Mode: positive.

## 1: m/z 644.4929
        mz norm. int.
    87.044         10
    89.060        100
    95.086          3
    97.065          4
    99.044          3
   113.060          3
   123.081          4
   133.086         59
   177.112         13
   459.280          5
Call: Likely formula C32H66O11 ([M+NH4]+, ion C32H70NO11+). Class: Organooxygen compounds. Estimated probability 0.87. tR 10.4 min.
Candidates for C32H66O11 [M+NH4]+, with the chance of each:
CCCCCCCCCCCCOCCOCCOCCOCCOCCOCCOCCOCCOCCOCCO (0.37)
CC(C)CC(C)CC(CC(C)C)OCCOCCOCCOCCOCCOCCOCCOCCOCCOCCO (0.06)
CCCCCCCCCCC(C)OCCOCCOCCOCCOCCOCCOCCOCCOCCOCCO (in silico) (0.04)
not listed (0.53)
Peaks:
87.044 = C4H7O2+
89.060 = C4H9O2+
97.065 = C6H9O+
123.081 = C8H11O+
133.086 = C6H13O3+
177.112 = C8H17O4+
459.280 = C20H43O11+

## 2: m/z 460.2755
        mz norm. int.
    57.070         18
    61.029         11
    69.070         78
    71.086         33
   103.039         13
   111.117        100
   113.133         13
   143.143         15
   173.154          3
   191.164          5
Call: Candidate ion formulas, none certain: C23H42NO6S+ 0.09. By mass alone: 113.133 C8H17+, 111.117 C8H15+, 103.039 C4H7O3+, 71.086 C5H11+, 69.070 C5H9+, 61.029 C2H5O2+, 57.070 C4H9+. tR 10.4 min.

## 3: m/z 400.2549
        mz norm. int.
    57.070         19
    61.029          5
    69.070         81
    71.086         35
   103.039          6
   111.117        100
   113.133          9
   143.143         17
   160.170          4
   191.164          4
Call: Candidate ion formulas, none certain: C17H38NO9+ 0.32; C21H38NO4S+ 0.08. By mass alone: 113.133 C8H17+, 111.117 C8H15+, 103.039 C4H7O3+, 71.086 C5H11+, 69.070 C5H9+, 57.070 C4H9+. tR 10.5 min.

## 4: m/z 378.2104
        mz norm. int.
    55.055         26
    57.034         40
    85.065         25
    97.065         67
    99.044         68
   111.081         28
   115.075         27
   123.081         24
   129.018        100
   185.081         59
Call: Best ion formula, uncertain: C17H32NO8+. Estimated probability 0.65. tR 10.5 min.
Peaks:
55.055 = C4H7+
57.034 = C3H5O+
85.065 = C5H9O+
97.065 = C6H9O+
99.044 = C5H7O2+
111.081 = C7H11O+
115.075 = C6H11O2+
123.081 = C8H11O+
129.018 = C5H5O4+
185.081 = C9H13O4+

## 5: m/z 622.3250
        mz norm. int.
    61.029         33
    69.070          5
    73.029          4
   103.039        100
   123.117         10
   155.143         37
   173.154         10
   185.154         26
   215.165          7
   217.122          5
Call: Candidate ion formulas, none certain: C32H48NO11+ 0.19. By mass alone: 123.117 C9H15+, 103.039 C4H7O3+, 69.070 C5H9+, 61.029 C2H5O2+. tR 10.5 min.

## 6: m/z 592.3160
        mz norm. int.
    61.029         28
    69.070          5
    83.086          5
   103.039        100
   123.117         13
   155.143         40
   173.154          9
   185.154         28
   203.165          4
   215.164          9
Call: Best ion formula, uncertain: C24H50NO15+. Estimated probability 0.66. tR 10.5 min.
Peaks:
61.029 = C2H5O2+
69.070 = C5H9+
83.086 = C6H11+
103.039 = C4H7O3+
123.117 = C9H15+
155.143 = C10H19O+
173.154 = C10H21O2+
185.154 = C11H21O2+
203.165 = C11H23O3+
215.164 = C12H23O3+

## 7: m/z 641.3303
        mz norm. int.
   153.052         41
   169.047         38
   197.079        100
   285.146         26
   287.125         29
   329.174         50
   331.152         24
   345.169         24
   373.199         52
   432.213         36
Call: No annotation. tR 10.5 min.

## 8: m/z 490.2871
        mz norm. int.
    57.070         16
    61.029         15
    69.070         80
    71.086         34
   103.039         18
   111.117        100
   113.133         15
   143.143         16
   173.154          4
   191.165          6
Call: By mass alone: 113.133 C8H17+, 111.117 C8H15+, 103.039 C4H7O3+, 71.086 C5H11+, 69.070 C5H9+, 61.029 C2H5O2+, 57.070 C4H9+. tR 10.5 min.

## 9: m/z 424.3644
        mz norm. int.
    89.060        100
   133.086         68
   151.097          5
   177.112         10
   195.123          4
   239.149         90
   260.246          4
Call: [M+NH4]+ of C22H46O6; probably Laureth-5, CCCCCCCCCCCCOCCOCCOCCOCCOCCO or a near isomer. Estimated probability 0.77. tR 10.5 min.
Candidates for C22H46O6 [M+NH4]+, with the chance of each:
Laureth-5, CCCCCCCCCCCCOCCOCCOCCOCCOCCO (0.48)
CCCCCCCCCCC(C)OCCOCCOCCOCCOCCO (0.17)
CCCCCCCCCC(CC)OCCOCCOCCOCCOCCO (0.09)
CCCCCCCC(CCCC)OCCOCCOCCOCCOCCO (0.04)
not listed (0.22)
Peaks:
151.097 = C6H15O4+
195.123 = C8H19O5+
239.149 = C10H23O6+

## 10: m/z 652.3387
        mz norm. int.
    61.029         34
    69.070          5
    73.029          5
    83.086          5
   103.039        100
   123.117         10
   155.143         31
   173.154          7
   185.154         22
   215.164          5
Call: By mass alone: 123.117 C9H15+, 103.039 C4H7O3+, 61.029 C2H5O2+. tR 10.5 min.

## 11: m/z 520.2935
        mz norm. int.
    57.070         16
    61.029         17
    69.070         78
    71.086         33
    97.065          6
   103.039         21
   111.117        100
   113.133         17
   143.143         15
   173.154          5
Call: Candidate ion formulas, none certain: C25H46NO8S+ 0.13; C28H42NO8+ 0.10. By mass alone: 113.133 C8H17+, 111.117 C8H15+, 103.039 C4H7O3+, 71.086 C5H11+, 69.070 C5H9+, 61.029 C2H5O2+, 57.070 C4H9+. tR 10.5 min.

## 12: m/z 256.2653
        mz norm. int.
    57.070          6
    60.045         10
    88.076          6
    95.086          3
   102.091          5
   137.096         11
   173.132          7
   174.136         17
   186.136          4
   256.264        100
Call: Best ion formula, uncertain: C16H34NO+. The call may need more than this one scan. tR 10.6 min.

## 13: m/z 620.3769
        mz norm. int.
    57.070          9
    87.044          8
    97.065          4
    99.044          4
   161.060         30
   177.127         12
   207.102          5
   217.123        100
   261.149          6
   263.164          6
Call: Likely formula C34H50O9 ([M+NH4]+, ion C34H54NO9+). Estimated probability 0.80. tR 10.6 min.
Candidates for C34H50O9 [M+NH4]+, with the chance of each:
Cc1cc(CCC(=O)OCCOCCOCCOC(=O)CC(O)c2cc(C)c(O)c(C(C)(C)C)c2)cc(C(C)(C)C)c1O (in silico) (0.11)
Cc1cc(CCC(=O)OCCOCCOCCOC(=O)CCc2cc(CO)c(O)c(C(C)(C)C)c2)cc(C(C)(C)C)c1O (in silico) (0.07)
not listed (0.82)
Peaks:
57.070 = C4H9+
87.044 = C4H7O2+
161.060 = C10H9O2+
177.127 = C12H17O+
207.102 = C12H15O3+
217.123 = C14H17O2+
261.149 = C16H21O3+
263.164 = C16H23O3+

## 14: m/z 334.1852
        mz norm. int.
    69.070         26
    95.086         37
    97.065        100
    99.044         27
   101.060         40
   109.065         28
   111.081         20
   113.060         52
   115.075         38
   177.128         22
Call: Likely formula C15H24O7 ([M+NH4]+, ion C15H28NO7+). Estimated probability 0.90. tR 10.6 min.
Peaks:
69.070 = C5H9+
95.086 = C7H11+
97.065 = C6H9O+
99.044 = C5H7O2+
101.060 = C5H9O2+
109.065 = C7H9O+
111.081 = C7H11O+
113.060 = C6H9O2+
115.075 = C6H11O2+
177.128 = C12H17O+

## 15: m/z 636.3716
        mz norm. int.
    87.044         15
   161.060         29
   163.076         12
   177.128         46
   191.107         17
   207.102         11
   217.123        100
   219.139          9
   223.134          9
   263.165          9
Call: Best ion formula, uncertain: C34H54NO10+. Estimated probability 0.68. tR 10.6 min.
Peaks:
87.044 = C4H7O2+
161.060 = C10H9O2+
163.076 = C10H11O2+
177.128 = C12H17O+
191.107 = C12H15O2+
207.102 = C12H15O3+
217.123 = C14H17O2+
219.139 = C14H19O2+
223.134 = C13H19O3+
263.165 = C16H23O3+

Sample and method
Acquired on: Q Exactive
This injection: run type: blank
Data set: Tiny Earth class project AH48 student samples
Keywords: Tiny Earth, AH 48, student experiment
